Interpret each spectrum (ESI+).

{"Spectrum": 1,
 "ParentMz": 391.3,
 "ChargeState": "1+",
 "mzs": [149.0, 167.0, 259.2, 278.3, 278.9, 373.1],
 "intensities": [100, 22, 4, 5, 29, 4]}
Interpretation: Ion formula probably C24H39O4+. tR 722 s. Collision energy 35.

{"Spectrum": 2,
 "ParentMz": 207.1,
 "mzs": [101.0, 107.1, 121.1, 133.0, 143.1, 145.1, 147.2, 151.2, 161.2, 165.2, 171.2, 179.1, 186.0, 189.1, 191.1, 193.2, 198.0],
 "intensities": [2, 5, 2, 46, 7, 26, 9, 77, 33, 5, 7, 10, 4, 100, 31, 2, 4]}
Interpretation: Ion formula probably C12H15O3+. Another ion of the same compound would help confirm this. tR 1805 s. Collision energy 35.

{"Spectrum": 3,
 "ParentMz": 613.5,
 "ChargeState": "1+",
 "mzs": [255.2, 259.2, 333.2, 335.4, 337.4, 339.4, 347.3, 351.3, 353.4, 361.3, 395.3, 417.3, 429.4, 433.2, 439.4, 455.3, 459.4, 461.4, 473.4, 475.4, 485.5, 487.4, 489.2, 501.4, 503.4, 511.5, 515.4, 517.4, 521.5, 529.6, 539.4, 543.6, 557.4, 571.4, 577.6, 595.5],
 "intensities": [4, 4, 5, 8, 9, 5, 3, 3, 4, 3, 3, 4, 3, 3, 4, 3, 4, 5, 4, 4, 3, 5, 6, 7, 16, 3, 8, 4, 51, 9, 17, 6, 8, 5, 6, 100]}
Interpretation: Ion formula probably C39H65O5+. tR 2772 s. Collision energy 35.

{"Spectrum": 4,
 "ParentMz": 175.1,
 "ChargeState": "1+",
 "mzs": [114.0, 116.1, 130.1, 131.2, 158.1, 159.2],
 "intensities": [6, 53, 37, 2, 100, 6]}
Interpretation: Ion formula probably C6H15N4O2+. tR 324 s. Collision energy 35.

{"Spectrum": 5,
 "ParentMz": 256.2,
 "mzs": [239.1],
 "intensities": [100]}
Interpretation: The ion is C10H26NO6+. Another ion of the same compound would help confirm this. tR 982 s. Collision energy 35.

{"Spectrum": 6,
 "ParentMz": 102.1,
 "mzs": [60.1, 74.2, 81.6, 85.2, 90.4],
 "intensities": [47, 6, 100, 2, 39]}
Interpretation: The ion is C5H12NO+. A better scan would help confirm this. tR 1974 s. Collision energy 35.

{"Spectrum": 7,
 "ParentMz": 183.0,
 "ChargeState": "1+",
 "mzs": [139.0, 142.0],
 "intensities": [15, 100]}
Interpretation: Likely cobalt adduct ion: CoC7H8O2+. tR 3421 s. Collision energy 35.

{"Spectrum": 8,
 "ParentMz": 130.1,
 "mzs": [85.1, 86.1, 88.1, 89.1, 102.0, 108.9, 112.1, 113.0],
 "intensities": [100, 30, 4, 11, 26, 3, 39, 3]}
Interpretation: The ion is C6H12NO2+. tR 304 s. Collision energy 35.

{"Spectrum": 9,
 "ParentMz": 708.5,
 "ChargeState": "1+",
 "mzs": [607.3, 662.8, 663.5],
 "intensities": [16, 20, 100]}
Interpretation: Ion formula probably C49H67NNaO+. tR 3390 s. Collision energy 35.

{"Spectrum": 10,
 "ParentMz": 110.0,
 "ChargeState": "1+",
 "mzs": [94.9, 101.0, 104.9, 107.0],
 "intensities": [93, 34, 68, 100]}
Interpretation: Reads as inorganic or metal-containing ion. tR 2074 s. Collision energy 35.

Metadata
Listed for the study as a whole: Physcomitrium patens, blank sample
Mass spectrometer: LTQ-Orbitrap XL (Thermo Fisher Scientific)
Sample: tissue: gametophore; treatment: control; organism: Physcomitrium patens; strain: Gransden
Title: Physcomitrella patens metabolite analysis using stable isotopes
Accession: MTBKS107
